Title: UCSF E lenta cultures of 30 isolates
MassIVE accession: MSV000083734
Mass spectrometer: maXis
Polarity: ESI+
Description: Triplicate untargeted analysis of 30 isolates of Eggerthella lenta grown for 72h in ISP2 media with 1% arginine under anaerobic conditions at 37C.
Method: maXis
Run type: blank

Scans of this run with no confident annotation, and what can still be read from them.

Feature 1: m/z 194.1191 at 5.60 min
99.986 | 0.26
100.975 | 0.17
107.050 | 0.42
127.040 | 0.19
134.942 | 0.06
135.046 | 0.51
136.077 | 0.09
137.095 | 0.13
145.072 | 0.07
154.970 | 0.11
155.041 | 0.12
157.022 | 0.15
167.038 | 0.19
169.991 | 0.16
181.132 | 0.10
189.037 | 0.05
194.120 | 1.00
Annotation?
Losses from the precursor: C3H9N to 135.046. By mass alone: 136.077 C8H10NO+, 107.050 C7H7O+. Possible markers: 136.077 (tyrosine immonium). Formula: undetermined. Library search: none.

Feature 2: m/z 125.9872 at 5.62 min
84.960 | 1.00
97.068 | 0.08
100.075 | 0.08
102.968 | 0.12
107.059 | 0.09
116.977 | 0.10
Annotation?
Probably not a sample metabolite as such: calcium adduct ion, CaC3H4NO2+. Confidence 0.85.

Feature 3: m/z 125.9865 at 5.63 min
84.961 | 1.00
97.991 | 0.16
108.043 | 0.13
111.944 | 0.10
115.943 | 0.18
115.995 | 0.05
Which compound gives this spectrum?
Probably not a sample metabolite as such: calcium adduct ion, CaC3H4NO2+. This scan alone may not settle the call. Confidence 0.84.

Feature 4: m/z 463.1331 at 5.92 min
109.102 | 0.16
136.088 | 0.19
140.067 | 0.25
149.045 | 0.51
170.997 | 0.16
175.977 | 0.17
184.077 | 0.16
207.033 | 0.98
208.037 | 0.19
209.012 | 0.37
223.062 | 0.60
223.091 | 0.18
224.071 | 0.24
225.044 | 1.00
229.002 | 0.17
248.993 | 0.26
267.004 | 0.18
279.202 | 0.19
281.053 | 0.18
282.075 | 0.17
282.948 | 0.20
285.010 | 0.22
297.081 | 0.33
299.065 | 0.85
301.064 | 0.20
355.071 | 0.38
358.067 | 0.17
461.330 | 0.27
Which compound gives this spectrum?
By mass alone: 109.102 C8H13+. Formula: undetermined. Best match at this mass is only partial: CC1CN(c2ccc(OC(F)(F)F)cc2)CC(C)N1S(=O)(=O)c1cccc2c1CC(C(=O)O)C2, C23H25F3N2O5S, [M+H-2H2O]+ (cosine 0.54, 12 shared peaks).

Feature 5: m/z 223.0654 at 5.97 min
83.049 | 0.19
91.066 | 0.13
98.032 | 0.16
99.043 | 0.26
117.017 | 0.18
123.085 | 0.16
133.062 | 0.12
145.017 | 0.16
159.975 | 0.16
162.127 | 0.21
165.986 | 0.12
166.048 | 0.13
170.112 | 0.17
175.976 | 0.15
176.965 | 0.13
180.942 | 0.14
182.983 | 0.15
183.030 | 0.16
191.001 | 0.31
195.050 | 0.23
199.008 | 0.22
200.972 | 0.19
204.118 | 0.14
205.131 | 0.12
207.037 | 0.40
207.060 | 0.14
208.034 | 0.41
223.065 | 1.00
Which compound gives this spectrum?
Ion formula probably C9H19S3+. This scan alone may not settle the call. Much of the strong signal is not assigned to this ion.

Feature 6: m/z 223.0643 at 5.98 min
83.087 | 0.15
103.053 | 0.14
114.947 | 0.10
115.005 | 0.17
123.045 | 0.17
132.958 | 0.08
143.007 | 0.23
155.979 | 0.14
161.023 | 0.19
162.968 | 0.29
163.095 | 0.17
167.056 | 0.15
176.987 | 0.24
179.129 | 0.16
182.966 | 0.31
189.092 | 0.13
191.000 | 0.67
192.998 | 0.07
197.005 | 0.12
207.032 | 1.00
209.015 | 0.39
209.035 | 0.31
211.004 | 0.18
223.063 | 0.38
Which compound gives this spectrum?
Ion formula probably C9H19S3+. This scan alone may not settle the call. Much of the strong signal is not assigned to this ion.

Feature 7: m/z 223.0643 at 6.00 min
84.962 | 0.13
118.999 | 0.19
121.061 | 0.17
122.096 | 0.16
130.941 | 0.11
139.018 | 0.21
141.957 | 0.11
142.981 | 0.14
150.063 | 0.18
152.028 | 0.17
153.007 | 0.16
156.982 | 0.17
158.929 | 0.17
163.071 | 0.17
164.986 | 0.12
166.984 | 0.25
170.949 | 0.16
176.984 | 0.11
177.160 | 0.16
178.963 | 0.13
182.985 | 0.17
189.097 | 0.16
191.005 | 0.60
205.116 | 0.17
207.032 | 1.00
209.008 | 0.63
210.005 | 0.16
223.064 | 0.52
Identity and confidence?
Ion formula probably C9H19S3+. This scan alone may not settle the call. Much of the strong signal is not assigned to this ion.

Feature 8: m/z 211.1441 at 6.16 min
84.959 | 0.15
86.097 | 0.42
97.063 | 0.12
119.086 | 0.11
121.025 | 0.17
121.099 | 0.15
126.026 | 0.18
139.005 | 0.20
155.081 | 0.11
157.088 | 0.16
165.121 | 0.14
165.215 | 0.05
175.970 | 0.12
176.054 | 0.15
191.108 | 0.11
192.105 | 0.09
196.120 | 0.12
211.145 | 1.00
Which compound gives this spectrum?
Losses from the precursor: C4H8 to 155.081. Fragments: 155.081 C7H11N2O2+, 86.097 C5H12N+. Ion formula probably C11H19N2O2+.

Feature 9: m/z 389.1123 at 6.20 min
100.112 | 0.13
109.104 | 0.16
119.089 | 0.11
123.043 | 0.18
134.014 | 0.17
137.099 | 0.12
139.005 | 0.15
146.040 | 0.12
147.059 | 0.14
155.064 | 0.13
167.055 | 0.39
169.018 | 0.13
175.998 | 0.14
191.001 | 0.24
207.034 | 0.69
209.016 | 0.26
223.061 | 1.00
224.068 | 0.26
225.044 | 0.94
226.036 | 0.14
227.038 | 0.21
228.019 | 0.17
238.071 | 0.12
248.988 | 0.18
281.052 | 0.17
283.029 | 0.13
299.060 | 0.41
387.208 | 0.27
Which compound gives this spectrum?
By mass alone: 100.112 C6H14N+. Formula: undetermined. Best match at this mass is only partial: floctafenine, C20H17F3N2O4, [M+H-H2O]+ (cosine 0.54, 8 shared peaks).

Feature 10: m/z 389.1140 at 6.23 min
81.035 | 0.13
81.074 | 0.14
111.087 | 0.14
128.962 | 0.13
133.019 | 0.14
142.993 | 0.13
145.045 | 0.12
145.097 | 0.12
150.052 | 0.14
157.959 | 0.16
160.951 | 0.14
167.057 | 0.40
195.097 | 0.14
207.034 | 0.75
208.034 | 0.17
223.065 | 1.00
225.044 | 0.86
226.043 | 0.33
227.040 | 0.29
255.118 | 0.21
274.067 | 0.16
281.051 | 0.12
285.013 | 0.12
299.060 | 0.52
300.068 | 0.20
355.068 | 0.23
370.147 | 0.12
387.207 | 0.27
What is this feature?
By mass alone: 145.097 C6H13N2O2+. Formula: undetermined. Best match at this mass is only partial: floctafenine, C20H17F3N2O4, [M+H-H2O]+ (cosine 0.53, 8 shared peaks).

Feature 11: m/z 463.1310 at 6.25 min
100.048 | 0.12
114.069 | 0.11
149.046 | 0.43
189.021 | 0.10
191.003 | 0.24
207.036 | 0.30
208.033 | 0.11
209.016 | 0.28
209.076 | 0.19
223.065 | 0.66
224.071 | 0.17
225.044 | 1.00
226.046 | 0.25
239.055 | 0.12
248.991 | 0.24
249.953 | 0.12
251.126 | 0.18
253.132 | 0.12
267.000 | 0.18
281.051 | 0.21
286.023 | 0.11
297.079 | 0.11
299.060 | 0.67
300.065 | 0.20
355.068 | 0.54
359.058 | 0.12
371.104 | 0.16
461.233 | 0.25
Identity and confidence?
Formula: undetermined. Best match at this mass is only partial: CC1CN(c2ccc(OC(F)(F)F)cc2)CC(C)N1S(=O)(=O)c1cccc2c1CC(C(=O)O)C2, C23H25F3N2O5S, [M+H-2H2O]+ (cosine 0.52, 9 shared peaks).

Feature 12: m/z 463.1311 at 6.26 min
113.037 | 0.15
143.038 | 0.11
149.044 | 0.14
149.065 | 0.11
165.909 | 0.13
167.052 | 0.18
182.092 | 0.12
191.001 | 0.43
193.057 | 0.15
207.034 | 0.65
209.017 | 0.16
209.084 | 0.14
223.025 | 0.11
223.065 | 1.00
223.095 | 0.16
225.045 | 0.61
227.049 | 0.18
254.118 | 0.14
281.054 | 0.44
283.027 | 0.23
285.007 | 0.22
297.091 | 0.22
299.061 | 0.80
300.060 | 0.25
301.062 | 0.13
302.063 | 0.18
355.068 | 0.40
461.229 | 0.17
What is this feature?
Formula: undetermined. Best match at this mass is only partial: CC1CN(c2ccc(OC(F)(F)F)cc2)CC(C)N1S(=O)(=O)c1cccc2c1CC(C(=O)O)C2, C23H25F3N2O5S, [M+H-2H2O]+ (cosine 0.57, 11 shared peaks).

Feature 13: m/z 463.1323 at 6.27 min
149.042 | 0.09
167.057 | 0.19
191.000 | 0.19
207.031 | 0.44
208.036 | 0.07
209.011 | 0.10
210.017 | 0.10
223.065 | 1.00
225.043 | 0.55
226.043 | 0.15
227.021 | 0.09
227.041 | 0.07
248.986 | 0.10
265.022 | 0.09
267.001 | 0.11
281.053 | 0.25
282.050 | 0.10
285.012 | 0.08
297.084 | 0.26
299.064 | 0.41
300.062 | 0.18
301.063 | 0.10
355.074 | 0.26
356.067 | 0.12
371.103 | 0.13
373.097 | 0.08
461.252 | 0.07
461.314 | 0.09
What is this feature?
Formula: undetermined. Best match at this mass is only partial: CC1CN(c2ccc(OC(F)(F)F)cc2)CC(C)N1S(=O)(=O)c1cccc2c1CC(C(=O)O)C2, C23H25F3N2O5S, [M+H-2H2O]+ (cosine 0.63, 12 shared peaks).

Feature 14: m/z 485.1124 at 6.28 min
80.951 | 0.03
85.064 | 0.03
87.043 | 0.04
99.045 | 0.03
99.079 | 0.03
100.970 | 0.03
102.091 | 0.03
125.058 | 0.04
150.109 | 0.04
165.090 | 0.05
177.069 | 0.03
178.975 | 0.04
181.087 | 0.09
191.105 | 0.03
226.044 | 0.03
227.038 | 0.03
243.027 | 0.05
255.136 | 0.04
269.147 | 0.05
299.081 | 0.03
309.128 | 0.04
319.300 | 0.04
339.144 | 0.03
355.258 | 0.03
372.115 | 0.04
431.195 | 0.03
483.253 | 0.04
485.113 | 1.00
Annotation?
Ion formula probably C23H21F3N2NaO3S+. Another ion of the same compound would help confirm this. Confidence 0.85.

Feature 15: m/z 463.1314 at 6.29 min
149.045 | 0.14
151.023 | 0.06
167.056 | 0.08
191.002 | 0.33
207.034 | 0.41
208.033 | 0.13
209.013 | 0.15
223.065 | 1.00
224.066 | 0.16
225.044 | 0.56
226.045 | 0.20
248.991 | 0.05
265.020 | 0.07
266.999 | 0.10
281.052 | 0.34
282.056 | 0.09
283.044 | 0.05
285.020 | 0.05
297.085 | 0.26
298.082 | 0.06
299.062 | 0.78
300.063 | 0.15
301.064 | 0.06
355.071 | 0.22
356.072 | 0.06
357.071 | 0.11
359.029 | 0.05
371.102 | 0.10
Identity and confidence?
Formula: undetermined. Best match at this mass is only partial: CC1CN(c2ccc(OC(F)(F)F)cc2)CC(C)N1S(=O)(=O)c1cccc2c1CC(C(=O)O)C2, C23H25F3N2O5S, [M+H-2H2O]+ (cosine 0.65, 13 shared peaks).

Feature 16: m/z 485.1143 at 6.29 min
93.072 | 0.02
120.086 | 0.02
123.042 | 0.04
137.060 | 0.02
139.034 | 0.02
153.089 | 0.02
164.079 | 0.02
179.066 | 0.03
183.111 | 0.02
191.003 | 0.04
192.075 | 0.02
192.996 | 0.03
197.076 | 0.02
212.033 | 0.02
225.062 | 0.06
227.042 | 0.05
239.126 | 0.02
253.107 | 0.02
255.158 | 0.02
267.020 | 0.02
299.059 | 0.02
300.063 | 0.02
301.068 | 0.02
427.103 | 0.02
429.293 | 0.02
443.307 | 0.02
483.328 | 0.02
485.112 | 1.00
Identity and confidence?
Ion formula probably C23H21F3N2NaO3S+. Another ion of the same compound would help confirm this. Confidence 0.67.

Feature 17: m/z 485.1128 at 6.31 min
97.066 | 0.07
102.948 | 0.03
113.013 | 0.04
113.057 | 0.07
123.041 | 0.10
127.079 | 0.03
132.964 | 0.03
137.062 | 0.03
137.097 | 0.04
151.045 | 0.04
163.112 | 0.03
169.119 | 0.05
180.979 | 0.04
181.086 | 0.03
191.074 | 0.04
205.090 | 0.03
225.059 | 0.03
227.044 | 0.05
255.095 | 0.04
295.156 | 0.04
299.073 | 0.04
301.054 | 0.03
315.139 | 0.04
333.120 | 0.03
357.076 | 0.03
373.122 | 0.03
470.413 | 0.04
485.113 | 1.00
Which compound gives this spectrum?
Ion formula probably C23H21F3N2NaO3S+. Another ion of the same compound would help confirm this. Confidence 0.72.

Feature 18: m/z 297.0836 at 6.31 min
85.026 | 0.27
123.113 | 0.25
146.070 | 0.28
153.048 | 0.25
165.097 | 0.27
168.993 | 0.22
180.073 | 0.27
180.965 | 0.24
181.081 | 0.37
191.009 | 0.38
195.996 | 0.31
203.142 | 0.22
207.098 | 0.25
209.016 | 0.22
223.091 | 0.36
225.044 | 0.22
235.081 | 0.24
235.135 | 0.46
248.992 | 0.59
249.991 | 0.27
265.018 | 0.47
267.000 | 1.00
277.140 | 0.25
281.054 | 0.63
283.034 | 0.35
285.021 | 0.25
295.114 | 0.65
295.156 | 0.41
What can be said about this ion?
Ion formula probably C12H13F3N2NaO2+. This scan alone may not settle the call. Much of the strong signal is not assigned to this ion.

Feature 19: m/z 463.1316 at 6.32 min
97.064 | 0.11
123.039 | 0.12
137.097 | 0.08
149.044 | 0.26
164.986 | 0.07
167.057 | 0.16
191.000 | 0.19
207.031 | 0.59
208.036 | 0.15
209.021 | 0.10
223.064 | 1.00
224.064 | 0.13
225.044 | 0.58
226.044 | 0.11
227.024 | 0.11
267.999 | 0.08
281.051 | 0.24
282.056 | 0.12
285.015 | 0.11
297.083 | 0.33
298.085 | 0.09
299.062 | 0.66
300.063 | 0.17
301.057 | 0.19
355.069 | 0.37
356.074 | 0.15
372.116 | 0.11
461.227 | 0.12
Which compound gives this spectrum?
By mass alone: 137.097 C9H13O+. Formula: undetermined. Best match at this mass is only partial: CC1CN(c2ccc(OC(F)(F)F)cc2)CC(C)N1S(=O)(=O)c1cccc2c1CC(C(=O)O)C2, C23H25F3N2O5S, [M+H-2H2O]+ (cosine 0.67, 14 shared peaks).
